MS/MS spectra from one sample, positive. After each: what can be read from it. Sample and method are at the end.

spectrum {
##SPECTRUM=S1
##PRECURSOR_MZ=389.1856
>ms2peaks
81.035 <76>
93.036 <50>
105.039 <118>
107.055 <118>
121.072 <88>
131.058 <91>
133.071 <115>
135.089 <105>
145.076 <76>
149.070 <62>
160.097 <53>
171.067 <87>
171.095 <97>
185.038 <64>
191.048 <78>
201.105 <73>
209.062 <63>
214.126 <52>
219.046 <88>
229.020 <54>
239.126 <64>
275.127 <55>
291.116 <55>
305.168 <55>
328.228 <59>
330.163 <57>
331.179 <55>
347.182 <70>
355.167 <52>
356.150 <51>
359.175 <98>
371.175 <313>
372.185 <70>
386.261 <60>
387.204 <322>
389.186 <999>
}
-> Neutral losses: H2O to 371.175, CH2O to 359.175. By mass alone: 171.067 C9H7N4+, 160.097 C7H14NO3+, 149.070 C8H9N2O+, 145.076 C9H9N2+. No confident formula. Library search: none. It comes off at 4.6 min.

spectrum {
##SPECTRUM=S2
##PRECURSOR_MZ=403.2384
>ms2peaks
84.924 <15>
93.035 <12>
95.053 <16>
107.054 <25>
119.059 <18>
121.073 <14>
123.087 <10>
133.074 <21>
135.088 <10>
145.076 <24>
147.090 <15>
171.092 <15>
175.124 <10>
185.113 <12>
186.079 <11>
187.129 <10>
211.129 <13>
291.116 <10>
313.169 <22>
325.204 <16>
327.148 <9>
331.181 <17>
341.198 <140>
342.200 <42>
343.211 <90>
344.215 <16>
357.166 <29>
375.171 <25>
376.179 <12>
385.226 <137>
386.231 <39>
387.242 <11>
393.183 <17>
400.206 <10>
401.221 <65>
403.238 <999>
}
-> Neutral losses: H2O to 385.226. By mass alone: 171.092 C11H11N2+, 145.076 C9H9N2+. No confident formula. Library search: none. It comes off at 4.9 min.

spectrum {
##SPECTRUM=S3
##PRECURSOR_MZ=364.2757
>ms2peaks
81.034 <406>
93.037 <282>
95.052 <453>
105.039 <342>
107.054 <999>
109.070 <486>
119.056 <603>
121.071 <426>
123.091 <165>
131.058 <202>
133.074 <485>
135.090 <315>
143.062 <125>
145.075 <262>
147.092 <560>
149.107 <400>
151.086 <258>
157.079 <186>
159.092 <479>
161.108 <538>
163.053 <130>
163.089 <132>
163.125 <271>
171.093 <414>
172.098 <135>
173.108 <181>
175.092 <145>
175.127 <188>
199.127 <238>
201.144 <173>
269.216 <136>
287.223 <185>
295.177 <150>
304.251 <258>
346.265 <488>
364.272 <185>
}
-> Neutral losses: H2O to 346.265. By mass alone: 159.092 C10H11N2+, 151.086 C8H11N2O+, 149.107 C9H13N2+, 147.092 C9H11N2+. Often a marker: 159.092 (tryptophan immonium); isomers are possible. No confident formula. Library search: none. It comes off at 4.6 min.

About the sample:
Species: Sarcophyton glaucum
Instrument: maXis
Sample metadata: extract: dichloromethane-methanol (1:1); strain: S. glaucum clade F; setting: West Channel; method: C18 reverse phase, ESI positive, maXis; latitude and longitude as deposited: 7.54 N, 134.47 E; material: soft coral crude extract
Study: Sarcophyton coral samples from Palau
MassIVE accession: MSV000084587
